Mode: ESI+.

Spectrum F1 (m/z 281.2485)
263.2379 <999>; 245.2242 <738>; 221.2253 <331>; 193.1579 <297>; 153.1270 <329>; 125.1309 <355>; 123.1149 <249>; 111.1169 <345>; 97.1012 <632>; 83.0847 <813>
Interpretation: Likely formula C18H32O2 ([M+H]+, ion C18H33O2+). Likely class: Fatty Acyls. Estimated probability 0.82. Retention time: 7.2 min.
Fragment ions: 83.0847: C6H11+; 97.1012: C7H13+; 111.1169: C8H15+; 153.1270: C10H17O+; 193.1579: C13H21O+ (C5H12O lost); 263.2379: C18H31O+ (H2O lost)

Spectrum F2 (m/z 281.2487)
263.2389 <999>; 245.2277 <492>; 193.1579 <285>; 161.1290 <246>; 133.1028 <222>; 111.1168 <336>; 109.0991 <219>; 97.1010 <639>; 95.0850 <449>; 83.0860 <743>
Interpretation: Likely formula C18H32O2 ([M+H]+, ion C18H33O2+). Likely class: Fatty Acyls. Estimated probability 0.83. Retention time: 7.1 min.
Fragment ions: 83.0860: C6H11+; 95.0850: C7H11+; 97.1010: C7H13+; 111.1168: C8H15+; 193.1579: C13H21O+ (C5H12O lost); 245.2277: C18H29+ (2 H2O lost); 263.2389: C18H31O+ (H2O lost)

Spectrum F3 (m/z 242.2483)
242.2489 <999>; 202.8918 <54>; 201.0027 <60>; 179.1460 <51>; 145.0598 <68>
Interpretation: Ion formula probably C15H32NO+. This scan alone may not settle the call. Retention time: 7.4 min.

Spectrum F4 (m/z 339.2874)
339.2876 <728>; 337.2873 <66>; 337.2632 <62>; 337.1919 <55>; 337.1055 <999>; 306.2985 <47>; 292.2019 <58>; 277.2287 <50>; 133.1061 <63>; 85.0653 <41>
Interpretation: Ion formula probably C19H40NaO3+. This ion alone may not settle the call. Retention time: 7.4 min.

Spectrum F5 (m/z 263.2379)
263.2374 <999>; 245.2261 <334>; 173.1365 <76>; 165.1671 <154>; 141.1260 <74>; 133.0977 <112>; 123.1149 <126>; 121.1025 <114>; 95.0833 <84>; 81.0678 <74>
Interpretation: Composition C18H31O+; not identified further. Retention time: 7.2 min.

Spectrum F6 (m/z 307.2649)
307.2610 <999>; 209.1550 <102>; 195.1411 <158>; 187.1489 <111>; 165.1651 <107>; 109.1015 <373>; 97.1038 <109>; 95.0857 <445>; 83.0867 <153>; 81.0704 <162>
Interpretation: Ranked ion formulas (unconfirmed): C20H35O2+ (score 0.79, explains 42%). Top candidate: [M+H]+ of C20H34O2. Assuming C20H35O2+: fragments: 209.1550 C13H21O2+, 109.1015 C8H13+, 95.0857 C7H11+, 81.0704 C6H9+. Retention time: 7.4 min.

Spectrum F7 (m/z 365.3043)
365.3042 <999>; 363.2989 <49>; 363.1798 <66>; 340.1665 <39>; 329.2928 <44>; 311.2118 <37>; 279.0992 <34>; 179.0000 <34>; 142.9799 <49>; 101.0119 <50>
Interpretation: Ion formula probably C23H41O3+. This scan alone may not settle the call. Retention time: 7.5 min.

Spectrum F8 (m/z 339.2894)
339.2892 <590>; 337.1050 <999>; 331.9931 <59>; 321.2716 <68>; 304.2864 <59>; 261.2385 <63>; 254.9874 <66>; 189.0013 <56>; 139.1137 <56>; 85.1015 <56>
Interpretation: Ion formula probably C21H39O3+. This scan alone may not settle the call. Much of the strong signal is not assigned to this ion. Retention time: 7.4 min.

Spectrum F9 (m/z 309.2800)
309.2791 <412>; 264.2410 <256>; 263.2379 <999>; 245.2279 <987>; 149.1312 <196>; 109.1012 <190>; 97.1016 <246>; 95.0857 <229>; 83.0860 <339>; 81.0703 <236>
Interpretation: A weak lead: FA 18:2 ethyl ester, C20H36O2, [M+H]+. Estimated probability 0.51. Retention time: 7.1 min.
Fragment ions: 81.0703: C6H9+; 83.0860: C6H11+; 95.0857: C7H11+; 97.1016: C7H13+; 109.1012: C8H13+; 245.2279: C18H29+ (C2H8O2 lost); 263.2379: C18H31O+ (C2H6O lost); 309.2791: C20H37O2+ (precursor)

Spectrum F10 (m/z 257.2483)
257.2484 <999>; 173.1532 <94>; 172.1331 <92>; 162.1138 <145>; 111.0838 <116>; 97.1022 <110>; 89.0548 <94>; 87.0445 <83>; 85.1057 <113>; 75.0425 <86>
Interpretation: Likely formula C16H32O2 ([M+H]+, ion C16H33O2+). Retention time: 7.4 min.

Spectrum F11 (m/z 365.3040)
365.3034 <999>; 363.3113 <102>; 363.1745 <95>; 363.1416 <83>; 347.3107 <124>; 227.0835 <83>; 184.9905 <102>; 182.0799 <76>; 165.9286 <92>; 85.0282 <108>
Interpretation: Ion formula probably C23H41O3+. This scan alone may not settle the call. Retention time: 7.5 min.

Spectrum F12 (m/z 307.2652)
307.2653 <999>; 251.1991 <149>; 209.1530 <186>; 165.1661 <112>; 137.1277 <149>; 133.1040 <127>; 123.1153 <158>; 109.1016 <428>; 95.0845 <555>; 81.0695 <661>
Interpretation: Composition C20H35O2+; not identified further. This scan alone may not settle the call. Retention time: 7.3 min.

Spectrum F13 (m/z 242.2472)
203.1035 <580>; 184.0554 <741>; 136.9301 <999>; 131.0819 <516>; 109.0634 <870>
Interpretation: Ion formula probably C15H32NO+. This scan alone may not settle the call. Retention time: 7.3 min.

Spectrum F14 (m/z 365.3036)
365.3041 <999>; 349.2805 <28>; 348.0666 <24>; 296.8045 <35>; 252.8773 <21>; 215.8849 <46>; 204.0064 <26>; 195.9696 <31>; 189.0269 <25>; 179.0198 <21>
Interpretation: Ion formula probably C23H41O3+. This scan alone may not settle the call. Retention time: 7.5 min.

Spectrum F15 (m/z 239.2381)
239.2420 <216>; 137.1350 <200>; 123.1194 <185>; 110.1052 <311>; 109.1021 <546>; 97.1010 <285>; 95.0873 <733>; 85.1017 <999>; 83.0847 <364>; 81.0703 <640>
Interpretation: Likely formula C16H32O2 ([M+H-H2O]+, ion C16H31O+). Likely class: Fatty Acyls. This scan alone may not settle the call. Estimated probability 0.85. Retention time: 7.5 min.
Fragment ions: 81.0703: C6H9+; 83.0847: C6H11+; 85.1017: C6H13+; 97.1010: C7H13+; 109.1021: C8H13+
Possible structures for C16H32O2 [M+H-H2O]+ (probability): Palmitic acid, CCCCCCCCCCCCCCCC(=O)O: 0.42; 2,3-dimethyltetradecanoic acid, CCCCCCCCCCCC(C)C(C)C(=O)O: 0.03; other: 0.55

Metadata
Organism or sample type: Homo sapiens
Instrument: impact
Study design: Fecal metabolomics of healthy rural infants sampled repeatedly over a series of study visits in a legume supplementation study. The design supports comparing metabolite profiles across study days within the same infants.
Clinical group: healthy
Time: day 12
Method: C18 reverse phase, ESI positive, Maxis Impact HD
Material: feces
Extract: ethanol-water (9:1)
Title: Malawi Legume Study
Accession: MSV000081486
